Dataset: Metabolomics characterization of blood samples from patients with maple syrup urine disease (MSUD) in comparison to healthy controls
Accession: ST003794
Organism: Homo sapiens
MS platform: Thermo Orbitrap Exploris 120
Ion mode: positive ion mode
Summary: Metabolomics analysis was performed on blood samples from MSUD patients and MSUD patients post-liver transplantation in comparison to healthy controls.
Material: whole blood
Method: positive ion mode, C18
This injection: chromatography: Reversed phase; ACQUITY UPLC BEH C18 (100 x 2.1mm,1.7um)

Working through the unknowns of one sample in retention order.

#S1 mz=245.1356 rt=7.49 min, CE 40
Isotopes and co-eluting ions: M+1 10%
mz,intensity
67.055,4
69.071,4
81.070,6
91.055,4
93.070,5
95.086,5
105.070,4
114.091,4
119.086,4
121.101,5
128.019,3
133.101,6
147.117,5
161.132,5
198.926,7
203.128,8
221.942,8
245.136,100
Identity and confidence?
By mass alone: 161.132 C12H17+, 147.117 C11H15+, 121.101 C9H13+, 119.086 C9H11+, 114.091 C6H12NO+, 105.070 C8H9+, 95.086 C7H11+, 93.070 C7H9+, 91.055 C7H7+, 81.070 C6H9+, 67.055 C5H7+. Often a marker: 91.055 (benzyl or tropylium); isomers are possible.

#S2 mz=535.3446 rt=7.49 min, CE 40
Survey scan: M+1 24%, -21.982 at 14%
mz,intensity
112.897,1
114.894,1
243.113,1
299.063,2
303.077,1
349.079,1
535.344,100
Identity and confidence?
Reads as siloxane background ion. This scan alone may not settle the call.

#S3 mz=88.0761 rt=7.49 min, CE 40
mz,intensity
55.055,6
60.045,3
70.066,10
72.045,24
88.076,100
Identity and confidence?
Likely formula C4H9NO ([M+H]+, ion C4H10NO+). The spectrum may be mixed.
Chance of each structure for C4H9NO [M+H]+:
Butyramide, CCCC(N)=O 0.18
Dimethylacetamide, CC(=O)N(C)C 0.15
Isobutyramide, CC(C)C(N)=O 0.06
3-aminobut-3-en-1-ol, C=C(N)CCO 0.06
something else 0.55
Assigned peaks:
60.045 C2H6NO+ (loss of C2H4)
70.066 C4H8N+ (loss of H2O)
72.045 C3H6NO+ (loss of CH4)
88.076 precursor

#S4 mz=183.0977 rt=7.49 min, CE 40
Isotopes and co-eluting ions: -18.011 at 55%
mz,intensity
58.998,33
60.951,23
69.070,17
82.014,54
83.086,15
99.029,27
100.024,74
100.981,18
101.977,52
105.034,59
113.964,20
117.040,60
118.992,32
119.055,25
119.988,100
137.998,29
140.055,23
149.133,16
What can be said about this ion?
By mass alone: 83.086 C6H11+, 69.070 C5H9+.

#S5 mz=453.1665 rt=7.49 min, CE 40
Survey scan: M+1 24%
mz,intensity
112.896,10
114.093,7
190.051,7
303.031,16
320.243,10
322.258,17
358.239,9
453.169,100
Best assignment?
Ion formula probably C24H30KO6+. This ion alone may not settle the call.

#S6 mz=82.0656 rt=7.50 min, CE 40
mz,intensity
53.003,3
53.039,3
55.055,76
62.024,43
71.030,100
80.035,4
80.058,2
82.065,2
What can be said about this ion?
Losses from the precursor: HCN to 55.055. By mass alone: 55.055 C4H7+. The spectrum may be mixed.

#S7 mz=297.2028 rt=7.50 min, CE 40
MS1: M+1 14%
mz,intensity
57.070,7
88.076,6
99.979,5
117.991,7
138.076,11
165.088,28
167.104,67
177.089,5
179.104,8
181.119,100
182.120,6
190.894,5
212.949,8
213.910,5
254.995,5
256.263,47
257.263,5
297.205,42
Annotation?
By mass alone: 88.076 C4H10NO+, 57.070 C4H9+.

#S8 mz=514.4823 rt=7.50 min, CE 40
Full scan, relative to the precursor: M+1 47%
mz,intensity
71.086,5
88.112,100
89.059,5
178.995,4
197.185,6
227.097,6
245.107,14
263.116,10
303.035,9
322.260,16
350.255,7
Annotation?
By mass alone: 88.112 C5H14N+, 71.086 C5H11+. Formula candidates: C31H64NO4+ 0.71.

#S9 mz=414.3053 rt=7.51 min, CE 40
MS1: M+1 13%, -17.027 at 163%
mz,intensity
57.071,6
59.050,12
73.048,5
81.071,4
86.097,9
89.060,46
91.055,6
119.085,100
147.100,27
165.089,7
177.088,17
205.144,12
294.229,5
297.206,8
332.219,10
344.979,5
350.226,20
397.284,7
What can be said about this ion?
Likely formula C19H40O8 ([M+NH4]+, ion C19H44NO8+).
Assigned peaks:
57.071 C4H9+
59.050 C3H7O+
89.060 C4H9O2+
91.055 C7H7+
119.085 C9H11+
205.144 C10H21O4+
294.229 C14H32NO5+
297.206 C17H29O4+

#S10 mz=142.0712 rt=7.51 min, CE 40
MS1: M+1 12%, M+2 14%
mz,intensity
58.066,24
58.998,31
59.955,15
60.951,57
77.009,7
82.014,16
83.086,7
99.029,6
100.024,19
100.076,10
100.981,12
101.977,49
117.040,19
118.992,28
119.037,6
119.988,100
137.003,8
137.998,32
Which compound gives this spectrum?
Losses from the precursor: C3H6 to 100.024.

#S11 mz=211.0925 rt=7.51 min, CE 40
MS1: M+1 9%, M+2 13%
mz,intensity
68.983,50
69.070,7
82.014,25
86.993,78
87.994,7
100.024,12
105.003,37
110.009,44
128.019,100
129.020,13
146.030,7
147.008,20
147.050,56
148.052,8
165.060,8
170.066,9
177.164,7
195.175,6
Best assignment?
Unknown.

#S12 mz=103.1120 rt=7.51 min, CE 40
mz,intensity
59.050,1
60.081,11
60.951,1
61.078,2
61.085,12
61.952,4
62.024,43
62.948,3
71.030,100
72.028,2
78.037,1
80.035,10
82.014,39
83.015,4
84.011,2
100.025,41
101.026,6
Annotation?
Ion formula probably C6H15O+. This ion alone may not settle the call. Much of the strong signal is not assigned to this ion. The spectrum may be mixed.

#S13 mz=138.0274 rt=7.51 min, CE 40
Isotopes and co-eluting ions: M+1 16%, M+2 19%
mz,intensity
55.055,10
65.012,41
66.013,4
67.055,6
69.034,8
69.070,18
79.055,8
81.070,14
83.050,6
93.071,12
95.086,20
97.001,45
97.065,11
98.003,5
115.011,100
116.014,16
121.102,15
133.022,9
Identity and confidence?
Reads as magnesium adduct ion (MgC4H6N2O2+).

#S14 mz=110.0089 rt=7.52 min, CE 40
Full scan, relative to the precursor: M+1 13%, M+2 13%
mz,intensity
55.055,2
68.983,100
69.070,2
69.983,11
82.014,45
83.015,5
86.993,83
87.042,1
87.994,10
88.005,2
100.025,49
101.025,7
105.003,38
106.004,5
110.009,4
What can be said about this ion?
Reads as magnesium adduct ion (MgC3H4NO2+).

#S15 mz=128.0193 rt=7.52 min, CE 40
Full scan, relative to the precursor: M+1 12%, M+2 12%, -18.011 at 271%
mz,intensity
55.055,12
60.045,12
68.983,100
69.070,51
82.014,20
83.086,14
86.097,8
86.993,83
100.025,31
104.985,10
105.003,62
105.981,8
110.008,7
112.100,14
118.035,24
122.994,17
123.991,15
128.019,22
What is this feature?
Reads as magnesium adduct ion (MgC3H6NO3+).

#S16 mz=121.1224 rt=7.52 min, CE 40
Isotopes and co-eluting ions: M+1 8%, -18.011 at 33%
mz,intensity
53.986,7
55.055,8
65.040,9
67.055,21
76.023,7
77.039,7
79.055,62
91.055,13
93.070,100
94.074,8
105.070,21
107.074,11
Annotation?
Not annotated.

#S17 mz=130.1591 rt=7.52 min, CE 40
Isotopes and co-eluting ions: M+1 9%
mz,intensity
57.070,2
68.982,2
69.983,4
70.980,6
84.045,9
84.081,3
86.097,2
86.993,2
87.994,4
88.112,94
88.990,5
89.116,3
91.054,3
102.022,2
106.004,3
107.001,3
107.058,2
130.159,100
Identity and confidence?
Ion formula probably C8H20N+. This spectrum alone may not be enough to confirm it.
Assigned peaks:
88.112 C5H14N+ (loss of C3H6)
130.159 precursor

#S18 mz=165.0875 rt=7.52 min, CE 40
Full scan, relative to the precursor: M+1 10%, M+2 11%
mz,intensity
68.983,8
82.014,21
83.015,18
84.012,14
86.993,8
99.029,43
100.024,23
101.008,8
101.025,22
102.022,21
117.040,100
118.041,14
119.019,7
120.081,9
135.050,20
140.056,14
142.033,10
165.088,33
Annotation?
Reads as magnesium adduct ion (MgC7H13N2O+).

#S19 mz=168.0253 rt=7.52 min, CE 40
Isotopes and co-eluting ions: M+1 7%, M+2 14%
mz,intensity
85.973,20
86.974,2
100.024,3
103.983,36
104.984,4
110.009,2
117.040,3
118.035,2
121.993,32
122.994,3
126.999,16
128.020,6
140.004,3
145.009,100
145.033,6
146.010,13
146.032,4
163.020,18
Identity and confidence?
Reads as magnesium adduct ion (MgC4H6N3O3+).

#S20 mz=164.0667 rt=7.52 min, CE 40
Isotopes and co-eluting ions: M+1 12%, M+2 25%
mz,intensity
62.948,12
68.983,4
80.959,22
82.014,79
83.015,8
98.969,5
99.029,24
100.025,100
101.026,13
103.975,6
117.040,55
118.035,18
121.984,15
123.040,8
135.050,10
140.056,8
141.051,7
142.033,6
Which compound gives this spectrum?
Reads as magnesium adduct ion (MgC6H10N3O+).

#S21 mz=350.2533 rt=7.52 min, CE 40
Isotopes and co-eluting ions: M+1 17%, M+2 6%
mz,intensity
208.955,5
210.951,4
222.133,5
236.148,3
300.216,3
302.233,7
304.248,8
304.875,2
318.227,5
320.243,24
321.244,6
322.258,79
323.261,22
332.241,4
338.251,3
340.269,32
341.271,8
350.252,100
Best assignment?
Losses from the precursor: CH2O to 320.243, CH2O2 to 304.248.

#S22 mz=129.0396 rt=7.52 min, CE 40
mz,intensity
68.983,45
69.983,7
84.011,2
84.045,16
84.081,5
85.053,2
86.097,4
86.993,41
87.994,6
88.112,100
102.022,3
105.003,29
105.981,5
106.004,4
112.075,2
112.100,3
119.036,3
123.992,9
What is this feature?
Reads as magnesium adduct ion (MgC4H9O3+).

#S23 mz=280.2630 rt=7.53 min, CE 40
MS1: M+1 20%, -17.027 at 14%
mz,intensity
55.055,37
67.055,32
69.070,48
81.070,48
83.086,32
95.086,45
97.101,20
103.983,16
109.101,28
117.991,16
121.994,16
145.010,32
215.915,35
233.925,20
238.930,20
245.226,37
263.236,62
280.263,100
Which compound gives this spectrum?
A weak lead: FA 18:2 amide, C18H33NO, [M+H]+.
Assigned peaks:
55.055 C4H7+
67.055 C5H7+
69.070 C5H9+
81.070 C6H9+
83.086 C6H11+
95.086 C7H11+
97.101 C7H13+
109.101 C8H13+
245.226 C18H29+ (loss of H2O + NH3)
263.236 C18H31O+ (loss of NH3)
280.263 precursor

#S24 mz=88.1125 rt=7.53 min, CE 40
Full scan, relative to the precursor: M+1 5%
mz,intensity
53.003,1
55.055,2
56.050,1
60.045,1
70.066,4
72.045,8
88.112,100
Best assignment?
Not annotated.

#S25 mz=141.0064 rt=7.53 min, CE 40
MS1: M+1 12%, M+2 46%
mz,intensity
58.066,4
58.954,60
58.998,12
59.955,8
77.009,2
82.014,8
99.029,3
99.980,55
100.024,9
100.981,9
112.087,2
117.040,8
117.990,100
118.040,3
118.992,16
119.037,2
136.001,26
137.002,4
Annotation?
Reads as magnesium adduct ion (MgC4H6N2Cl+).
